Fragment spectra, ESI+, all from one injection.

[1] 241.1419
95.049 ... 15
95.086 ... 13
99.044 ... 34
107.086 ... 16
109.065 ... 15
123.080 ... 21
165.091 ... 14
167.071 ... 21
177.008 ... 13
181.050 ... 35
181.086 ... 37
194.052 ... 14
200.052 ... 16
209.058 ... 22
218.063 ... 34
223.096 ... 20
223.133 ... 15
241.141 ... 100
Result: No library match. No confident formula. Fragments with one fitting formula: 109.065 C7H9O+, 107.086 C8H11+, 95.086 C7H11+, 95.049 C6H7O+. Eluted at 1.5 min.

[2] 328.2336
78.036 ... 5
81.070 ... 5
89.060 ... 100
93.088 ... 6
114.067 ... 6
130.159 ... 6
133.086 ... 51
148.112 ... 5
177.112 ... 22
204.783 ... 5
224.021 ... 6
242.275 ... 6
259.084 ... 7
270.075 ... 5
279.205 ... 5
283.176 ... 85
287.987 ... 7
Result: Tentatively CCOCCOCCOCCOCCOCCOCCO (C14H30O7, [M+NH4]+). Likely class: Organooxygen compounds. Eluted at 1.4 min.
Peak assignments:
- 283.176: C12H27O7+
- 177.112: C8H17O4+
- 133.086: C6H13O3+
- 89.060: C4H9O2+
- 81.070: C6H9+
Chance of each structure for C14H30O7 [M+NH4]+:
- CCOCCOCCOCCOCCOCCOCCO, p=0.61
- not listed, p=0.39

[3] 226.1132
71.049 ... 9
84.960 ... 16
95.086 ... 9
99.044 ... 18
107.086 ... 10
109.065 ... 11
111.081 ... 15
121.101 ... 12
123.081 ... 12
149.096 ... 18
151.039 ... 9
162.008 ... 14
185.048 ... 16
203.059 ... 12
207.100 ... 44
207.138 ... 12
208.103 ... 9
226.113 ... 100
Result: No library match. No confident formula. Fragments with one fitting formula: 149.096 C10H13O+. Eluted at 1.5 min.

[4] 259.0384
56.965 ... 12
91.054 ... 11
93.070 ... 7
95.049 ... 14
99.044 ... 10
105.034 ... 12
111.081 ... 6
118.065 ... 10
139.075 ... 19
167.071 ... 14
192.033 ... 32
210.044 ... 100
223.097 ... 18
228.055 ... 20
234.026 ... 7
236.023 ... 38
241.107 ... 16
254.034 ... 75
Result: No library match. No confident formula. Fragments with one fitting formula: 118.065 C8H8N+, 111.081 C7H11O+, 99.044 C5H7O2+, 95.049 C6H7O+, 93.070 C7H9+, 91.054 C7H7+. Eluted at 1.6 min.

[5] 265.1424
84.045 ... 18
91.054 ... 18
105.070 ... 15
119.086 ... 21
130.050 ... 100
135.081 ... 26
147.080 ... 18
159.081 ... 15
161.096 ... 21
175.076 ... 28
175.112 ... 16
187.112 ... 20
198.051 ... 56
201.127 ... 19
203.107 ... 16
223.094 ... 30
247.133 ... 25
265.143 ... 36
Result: C15H21O4+; most likely C15H20O4 as [M+H]+. No structure assigned. Eluted at 1.6 min.
Peak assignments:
- 265.143: precursor
- 247.133: C15H19O3+
- 203.107: C13H15O2+
- 201.127: C14H17O+
- 187.112: C13H15O+
- 175.112: C12H15O+
- 175.076: C11H11O2+
- 161.096: C11H13O+
- 159.081: C11H11O+
- 147.080: C10H11O+
- 135.081: C9H11O+
- 119.086: C9H11+
- 105.070: C8H9+
- 91.054: C7H7+

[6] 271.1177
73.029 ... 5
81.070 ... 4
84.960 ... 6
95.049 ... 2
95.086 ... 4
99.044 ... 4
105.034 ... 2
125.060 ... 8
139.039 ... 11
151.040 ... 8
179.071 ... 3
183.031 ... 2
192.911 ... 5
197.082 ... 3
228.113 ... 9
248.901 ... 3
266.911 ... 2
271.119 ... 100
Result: C13H19O6+; most likely C13H18O6 as [M+H]+. No structure assigned. Eluted at 1.5 min.
Peak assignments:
- 271.119: precursor
- 197.082: C10H13O4+
- 179.071: C10H11O3+
- 151.040: C8H7O3+
- 139.039: C7H7O3+
- 125.060: C7H9O2+
- 105.034: C7H5O+
- 99.044: C5H7O2+
- 95.086: C7H11+
- 95.049: C6H7O+
- 81.070: C6H9+
- 73.029: C3H5O2+
Chance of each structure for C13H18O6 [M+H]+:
- COC(=O)C1=COC(C)C(C=O)C1CC1OCCO1, p=0.21
- COC(=O)C1C(O)CC=C(C=O)C1CC1OCCO1, p=0.07
- 2,5-bis(ethoxycarbonyl)cyclohex-3-ene-1-carboxylic acid, CCOC(=O)C1C=CC(C(=O)OCC)C(C(=O)O)C1, p=0.03
- not listed, p=0.69

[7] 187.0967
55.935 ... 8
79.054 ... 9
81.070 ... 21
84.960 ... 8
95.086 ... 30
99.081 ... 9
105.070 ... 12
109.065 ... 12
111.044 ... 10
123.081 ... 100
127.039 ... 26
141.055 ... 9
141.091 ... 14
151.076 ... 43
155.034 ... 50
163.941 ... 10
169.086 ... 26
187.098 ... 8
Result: C9H15O4+; most likely C9H14O4 as [M+H]+. No structure assigned. Eluted at 1.5 min.
Peak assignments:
- 187.098: precursor
- 169.086: C9H13O3+
- 151.076: C9H11O2+
- 141.091: C8H13O2+
- 141.055: C7H9O3+
- 127.039: C6H7O3+
- 111.044: C6H7O2+
- 109.065: C7H9O+
- 105.070: C8H9+
- 99.081: C6H11O+
- 95.086: C7H11+
- 81.070: C6H9+
- 79.054: C6H7+

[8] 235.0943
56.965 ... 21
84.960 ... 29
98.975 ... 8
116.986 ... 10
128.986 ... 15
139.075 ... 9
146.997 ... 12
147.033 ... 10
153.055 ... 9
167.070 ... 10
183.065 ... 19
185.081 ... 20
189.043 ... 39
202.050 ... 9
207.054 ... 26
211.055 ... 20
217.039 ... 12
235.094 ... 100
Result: Tentative composition C11H16NaO4+. A better scan would help confirm this. Much of the strong signal is not assigned to this ion. Eluted at 1.6 min.

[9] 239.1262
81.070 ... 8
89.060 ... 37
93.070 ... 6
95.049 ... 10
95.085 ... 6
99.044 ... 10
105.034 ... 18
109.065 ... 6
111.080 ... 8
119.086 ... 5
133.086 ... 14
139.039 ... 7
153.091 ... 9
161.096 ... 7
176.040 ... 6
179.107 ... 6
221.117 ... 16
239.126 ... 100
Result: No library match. No confident formula. Neutral losses: H2O to 221.117. Fragments with one fitting formula: 139.039 C7H7O3+, 133.086 C6H13O3+, 109.065 C7H9O+, 99.044 C5H7O2+, 95.085 C7H11+, 95.049 C6H7O+, 93.070 C7H9+, 89.060 C4H9O2+, 81.070 C6H9+. Eluted at 1.6 min.

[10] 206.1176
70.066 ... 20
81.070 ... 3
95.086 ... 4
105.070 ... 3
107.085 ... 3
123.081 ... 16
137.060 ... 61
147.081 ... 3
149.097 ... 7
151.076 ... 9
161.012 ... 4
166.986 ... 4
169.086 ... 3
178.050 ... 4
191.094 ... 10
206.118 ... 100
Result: Tentative composition C12H16NO2+. Eluted at 1.5 min.
Peak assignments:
- 206.118: precursor
- 191.094: C11H13NO2+•
- 151.076: C9H11O2+
- 149.097: C10H13O+
- 147.081: C10H11O+
- 137.060: C8H9O2+
- 107.085: C8H11+
- 105.070: C8H9+
- 95.086: C7H11+
- 81.070: C6H9+
- 70.066: C4H8N+

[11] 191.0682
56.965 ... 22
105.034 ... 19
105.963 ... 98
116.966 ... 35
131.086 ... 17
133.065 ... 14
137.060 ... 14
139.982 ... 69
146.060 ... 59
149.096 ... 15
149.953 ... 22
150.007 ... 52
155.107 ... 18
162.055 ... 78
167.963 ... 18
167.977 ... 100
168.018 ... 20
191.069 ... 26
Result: Tentative composition C9H12NaO3+. A better scan would help confirm this. Much of the strong signal is not assigned to this ion. Eluted at 1.5 min.

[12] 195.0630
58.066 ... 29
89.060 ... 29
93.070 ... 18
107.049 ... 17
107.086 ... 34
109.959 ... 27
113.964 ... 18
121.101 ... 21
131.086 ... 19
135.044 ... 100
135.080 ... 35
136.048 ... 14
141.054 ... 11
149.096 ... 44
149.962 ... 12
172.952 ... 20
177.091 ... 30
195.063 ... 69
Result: Tentative composition C8H12NaO4+. A better scan would help confirm this. Eluted at 1.4 min.

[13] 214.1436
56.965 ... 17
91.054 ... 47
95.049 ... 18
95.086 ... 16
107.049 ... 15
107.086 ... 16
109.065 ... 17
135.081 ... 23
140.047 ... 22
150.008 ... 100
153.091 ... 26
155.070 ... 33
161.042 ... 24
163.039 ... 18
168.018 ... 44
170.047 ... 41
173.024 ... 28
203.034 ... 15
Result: C11H20NO3+; most likely C11H16O3 as [M+NH4]+. No structure assigned. Much of the strong signal is not assigned to this ion. Eluted at 1.6 min.

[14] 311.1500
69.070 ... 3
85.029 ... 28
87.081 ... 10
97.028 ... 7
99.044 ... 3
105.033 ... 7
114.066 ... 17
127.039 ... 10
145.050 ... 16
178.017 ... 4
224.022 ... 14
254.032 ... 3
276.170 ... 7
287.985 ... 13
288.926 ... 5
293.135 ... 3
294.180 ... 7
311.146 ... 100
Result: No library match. No confident formula. Fragments with one fitting formula: 127.039 C6H7O3+, 114.066 C4H8N3O+, 99.044 C5H7O2+, 97.028 C5H5O2+, 87.081 C5H11O+, 85.029 C4H5O2+, 69.070 C5H9+. Eluted at 1.5 min.

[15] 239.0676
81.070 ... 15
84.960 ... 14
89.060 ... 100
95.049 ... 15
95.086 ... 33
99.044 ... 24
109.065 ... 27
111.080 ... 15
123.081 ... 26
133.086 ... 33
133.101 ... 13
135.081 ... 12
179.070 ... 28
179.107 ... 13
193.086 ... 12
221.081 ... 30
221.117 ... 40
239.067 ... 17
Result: Tentative composition C10H16KO4+. Eluted at 1.4 min.
Peak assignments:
- 239.067: precursor
- 135.081: C9H11O+
- 133.086: C6H13O3+
- 111.080: C7H11O+
- 109.065: C7H9O+
- 99.044: C5H7O2+
- 95.086: C7H11+
- 95.049: C6H7O+
- 89.060: C4H9O2+
- 81.070: C6H9+

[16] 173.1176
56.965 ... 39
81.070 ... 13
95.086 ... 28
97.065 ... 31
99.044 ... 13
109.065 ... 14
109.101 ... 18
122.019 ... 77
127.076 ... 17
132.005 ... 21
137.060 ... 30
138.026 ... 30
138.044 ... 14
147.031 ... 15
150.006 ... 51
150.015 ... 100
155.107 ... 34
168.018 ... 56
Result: C9H17O3+; most likely C9H16O3 as [M+H]+. No structure assigned. Much of the strong signal is not assigned to this ion. Eluted at 1.5 min.

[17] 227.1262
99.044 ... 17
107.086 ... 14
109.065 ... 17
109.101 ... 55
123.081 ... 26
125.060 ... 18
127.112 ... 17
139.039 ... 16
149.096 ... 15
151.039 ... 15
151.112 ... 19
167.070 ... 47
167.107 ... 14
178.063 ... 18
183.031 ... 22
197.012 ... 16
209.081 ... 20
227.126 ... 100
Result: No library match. No confident formula. Fragments with one fitting formula: 151.112 C10H15O+, 149.096 C10H13O+, 139.039 C7H7O3+, 127.112 C8H15O+, 109.101 C8H13+, 107.086 C8H11+, 99.044 C5H7O2+. Eluted at 1.7 min.

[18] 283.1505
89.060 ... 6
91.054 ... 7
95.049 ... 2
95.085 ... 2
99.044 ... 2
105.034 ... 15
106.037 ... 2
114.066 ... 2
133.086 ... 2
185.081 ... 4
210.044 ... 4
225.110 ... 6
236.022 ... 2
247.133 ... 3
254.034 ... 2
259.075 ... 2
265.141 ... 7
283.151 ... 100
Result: Tentative composition C13H24NaO5+. A better scan would help confirm this. Eluted at 1.6 min.
Peak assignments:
- 283.151: precursor
- 265.141: C13H22NaO4+
- 225.110: C10H18NaO4+
- 185.081: C9H13O4+
- 133.086: C6H13O3+
- 105.034: C7H5O+
- 99.044: C5H7O2+
- 95.085: C7H11+
- 95.049: C6H7O+
- 91.054: C7H7+
- 89.060: C4H9O2+

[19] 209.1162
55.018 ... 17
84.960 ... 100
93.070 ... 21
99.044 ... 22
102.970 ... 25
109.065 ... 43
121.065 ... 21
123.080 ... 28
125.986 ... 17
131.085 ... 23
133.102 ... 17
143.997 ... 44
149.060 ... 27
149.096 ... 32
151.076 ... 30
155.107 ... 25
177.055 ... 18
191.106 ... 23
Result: Tentative composition C12H17O3+. Eluted at 1.4 min.
Peak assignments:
- 191.106: C12H15O2+
- 155.107: C9H15O2+
- 151.076: C9H11O2+
- 149.096: C10H13O+
- 149.060: C9H9O2+
- 133.102: C10H13+
- 131.085: C10H11+
- 121.065: C8H9O+
- 109.065: C7H9O+
- 99.044: C5H7O2+
- 93.070: C7H9+
- 55.018: C3H3O+

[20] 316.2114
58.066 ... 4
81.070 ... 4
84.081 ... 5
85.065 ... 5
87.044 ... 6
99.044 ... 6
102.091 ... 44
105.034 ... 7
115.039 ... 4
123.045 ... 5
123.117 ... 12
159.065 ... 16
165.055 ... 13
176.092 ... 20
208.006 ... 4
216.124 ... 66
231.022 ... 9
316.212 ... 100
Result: Tentatively COC(=O)CCC(=O)OCCN1C(C)(C)CC(O)CC1(C)C (C16H29NO5, [M+H]+). Eluted at 1.6 min.
Peak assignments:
- 316.212: precursor
- 216.124: C10H18NO4+
- 176.092: C7H14NO4+
- 165.055: C9H9O3+
- 159.065: C7H11O4+
- 123.117: C9H15+
- 123.045: C7H7O2+
- 115.039: C5H7O3+
- 105.034: C7H5O+
- 102.091: C5H12NO+
- 99.044: C5H7O2+
- 87.044: C4H7O2+
- 85.065: C5H9O+
- 84.081: C5H10N+
- 81.070: C6H9+
- 58.066: C3H8N+
Chance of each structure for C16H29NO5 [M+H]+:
- COC(=O)CCC(=O)OCCN1C(C)(C)CC(O)CC1(C)C, p=0.61
- C=C(CC(=O)OC)OOCCN1C(C)(C)CC(O)CC1(C)C, p=0.06
- COC(=O)CCC(=O)OCCN1C(C)(C)CCC(O)C1(C)C, p=0.03
- not listed, p=0.30

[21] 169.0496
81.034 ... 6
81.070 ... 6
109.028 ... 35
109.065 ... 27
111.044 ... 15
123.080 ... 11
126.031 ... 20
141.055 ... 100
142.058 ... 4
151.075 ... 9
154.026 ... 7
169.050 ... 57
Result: C8H9O4+; most likely C8H8O4 as [M+H]+. No structure assigned. Eluted at 1.6 min.
Peak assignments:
- 169.050: precursor
- 141.055: C7H9O3+
- 126.031: C6H6O3+•
- 111.044: C6H7O2+
- 109.028: C6H5O2+
- 81.070: C6H9+
- 81.034: C5H5O+
Chance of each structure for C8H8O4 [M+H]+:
- 2,6-Dimethoxyquinone, COC1=CC(=O)C=C(OC)C1=O, p=0.30
- 2,5-Dimethoxy-1,4-benzoquinone, COC1=CC(=O)C(OC)=CC1=O, p=0.17
- 4,5-dimethoxycyclohexa-3,5-diene-1,2-dione, COC1=CC(=O)C(=O)C=C1OC, p=0.09
- 3,5-dimethoxycyclohexa-3,5-diene-1,2-dione, COC1=CC(=O)C(=O)C(OC)=C1, p=0.05
- not listed, p=0.39

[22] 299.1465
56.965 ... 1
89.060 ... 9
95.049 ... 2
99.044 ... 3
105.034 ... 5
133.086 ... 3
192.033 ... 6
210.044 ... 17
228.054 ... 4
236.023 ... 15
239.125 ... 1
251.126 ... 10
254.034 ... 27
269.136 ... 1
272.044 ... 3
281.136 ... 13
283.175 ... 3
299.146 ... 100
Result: Ion formula C13H24NaO6+; adduct and structure open. A better scan would help confirm this. Eluted at 1.6 min.

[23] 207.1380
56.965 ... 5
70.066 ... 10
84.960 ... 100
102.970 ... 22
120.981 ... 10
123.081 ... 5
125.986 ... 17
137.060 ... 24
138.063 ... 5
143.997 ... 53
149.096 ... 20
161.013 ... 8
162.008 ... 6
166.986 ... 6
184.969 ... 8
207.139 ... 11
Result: Ion formula C13H19O2+; adduct and structure open. A better scan would help confirm this. Much of the strong signal is not assigned to this ion. Eluted at 1.4 min.

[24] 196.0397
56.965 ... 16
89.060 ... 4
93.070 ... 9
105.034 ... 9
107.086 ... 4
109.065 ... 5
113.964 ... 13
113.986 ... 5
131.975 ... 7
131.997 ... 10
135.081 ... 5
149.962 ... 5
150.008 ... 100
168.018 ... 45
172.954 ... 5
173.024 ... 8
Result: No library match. No confident formula. Eluted at 1.5 min.

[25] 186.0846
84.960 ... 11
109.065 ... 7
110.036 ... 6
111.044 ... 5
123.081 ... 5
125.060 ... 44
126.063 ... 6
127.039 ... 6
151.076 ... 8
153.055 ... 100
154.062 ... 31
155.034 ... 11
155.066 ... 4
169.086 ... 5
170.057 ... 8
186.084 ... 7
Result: C9H13O4+; most likely C9H12O4 as [M+H]+. No structure assigned. The selected precursor is its M+1 isotope peak. Eluted at 1.6 min.

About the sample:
Sample origin: Homo sapiens
Acquired on: Q Exactive
Method: C18 positive ESI, Q Exactive
Material: vagina
Clinical group: healthy
Extract: ethanol-water (9:1)
Data set: Amerindians UrbanizationGradient
Repository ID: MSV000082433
